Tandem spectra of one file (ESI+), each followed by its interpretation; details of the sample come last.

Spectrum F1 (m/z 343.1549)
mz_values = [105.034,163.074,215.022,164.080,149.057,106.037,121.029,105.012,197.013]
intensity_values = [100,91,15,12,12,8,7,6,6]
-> Composition C20H23O5+; not identified further. This scan alone may not settle the call. Some main peaks are unassigned, so the spectrum may be mixed. Eluted at 304 s.

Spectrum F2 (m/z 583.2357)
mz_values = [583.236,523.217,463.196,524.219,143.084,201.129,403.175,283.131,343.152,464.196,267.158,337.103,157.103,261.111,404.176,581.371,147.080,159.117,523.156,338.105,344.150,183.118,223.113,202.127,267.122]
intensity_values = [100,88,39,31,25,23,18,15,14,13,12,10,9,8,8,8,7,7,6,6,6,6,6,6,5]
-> Ion formula probably C26H40NaO13+. Eluted at 301 s.
Assigned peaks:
  583.236 = precursor
  523.217 = C24H36NaO11+ loss of C2H4O2
  403.175 = C20H28NaO7+
  343.152 = C18H24NaO5+
  223.113 = C16H15O+
  201.129 = C14H17O+
  183.118 = C14H15+
  159.117 = C12H15+

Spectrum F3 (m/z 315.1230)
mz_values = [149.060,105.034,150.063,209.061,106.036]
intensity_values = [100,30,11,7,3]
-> [M+H]+ of C18H18O5; best candidate, uncertain: Diethylene glycol dibenzoate, O=C(OCCOCCOC(=O)c1ccccc1)c1ccccc1. Eluted at 295 s.
Possible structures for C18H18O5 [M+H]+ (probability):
  Diethylene glycol dibenzoate, O=C(OCCOCCOC(=O)c1ccccc1)c1ccccc1: 0.56
  other: 0.44
Assigned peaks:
  209.061 = C14H9O2+
  149.060 = C9H9O2+
  105.034 = C7H5O+

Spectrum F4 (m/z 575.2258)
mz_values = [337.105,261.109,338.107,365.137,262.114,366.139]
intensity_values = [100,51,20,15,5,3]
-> Ion formula probably C31H36NaO9+. Eluted at 302 s.
Assigned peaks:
  261.109 = C13H18NaO4+

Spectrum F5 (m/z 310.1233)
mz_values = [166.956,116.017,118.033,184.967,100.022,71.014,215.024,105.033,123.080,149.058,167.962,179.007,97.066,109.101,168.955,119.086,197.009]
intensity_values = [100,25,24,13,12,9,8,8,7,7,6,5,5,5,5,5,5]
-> Ion formula probably C12H25NO4PS+. Eluted at 300 s.
Possible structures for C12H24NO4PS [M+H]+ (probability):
  CCCCOP(=O)(OCCCC)SC=CC(=O)NC (in silico): 0.13
  other: 0.87
Assigned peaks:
  166.956 = C3H4O4PS+
  123.080 = C8H11O+
  119.086 = C9H11+
  118.033 = C4H8NOS+
  116.017 = C4H6NOS+
  109.101 = C8H13+
  105.033 = C7H5O+
  100.022 = C4H6NS+
  97.066 = C6H9O+

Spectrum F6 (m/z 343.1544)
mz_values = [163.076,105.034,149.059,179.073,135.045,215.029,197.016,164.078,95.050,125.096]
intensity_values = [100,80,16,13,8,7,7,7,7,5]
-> [M+H]+ of C20H22O5; best candidate, uncertain: Di(propylene glycol) dibenzoate, CC(COCC(C)OC(=O)c1ccccc1)OC(=O)c1ccccc1. Eluted at 301 s.
Possible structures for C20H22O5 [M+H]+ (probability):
  Di(propylene glycol) dibenzoate, CC(COCC(C)OC(=O)c1ccccc1)OC(=O)c1ccccc1: 0.59
  2-(2-benzoyloxypropoxy)propyl benzoate, CC(COC(=O)c1ccccc1)OCC(C)OC(=O)c1ccccc1: 0.11
  3-(3-benzoyloxypropoxy)propyl benzoate, O=C(OCCCOCCCOC(=O)c1ccccc1)c1ccccc1: 0.10
  2-(1-benzoyloxypropan-2-yloxy)propyl benzoate, CC(COC(=O)c1ccccc1)OC(C)COC(=O)c1ccccc1: 0.09
  other: 0.11
Assigned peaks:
  179.073 = C10H11O3+
  163.076 = C10H11O2+
  149.059 = C9H9O2+
  135.045 = C8H7O2+
  125.096 = C8H13O+
  105.034 = C7H5O+
  95.050 = C6H7O+

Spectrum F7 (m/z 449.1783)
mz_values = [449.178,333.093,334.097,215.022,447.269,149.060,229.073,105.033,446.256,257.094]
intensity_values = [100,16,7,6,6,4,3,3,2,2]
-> Ion formula probably C21H30NaO9+. This scan alone may not settle the call. Eluted at 301 s.
Assigned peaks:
  449.178 = precursor
  333.093 = C15H18NaO7+
  229.073 = C10H13O6+
  149.060 = C9H9O2+

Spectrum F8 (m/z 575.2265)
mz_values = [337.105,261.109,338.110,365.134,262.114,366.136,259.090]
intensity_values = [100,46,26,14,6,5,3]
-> Ion formula probably C31H36NaO9+. Eluted at 309 s.
Assigned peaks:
  365.134 = C20H22NaO5+
  261.109 = C13H18NaO4+

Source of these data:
Sample origin: Homo sapiens
MS platform: maXis
Preparation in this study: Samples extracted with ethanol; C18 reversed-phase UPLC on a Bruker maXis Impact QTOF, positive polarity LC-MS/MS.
Method: C18 RP-UPLC maXis Impact positive mode
Material: skin swab
Clinical group: healthy late preterm infant
MassIVE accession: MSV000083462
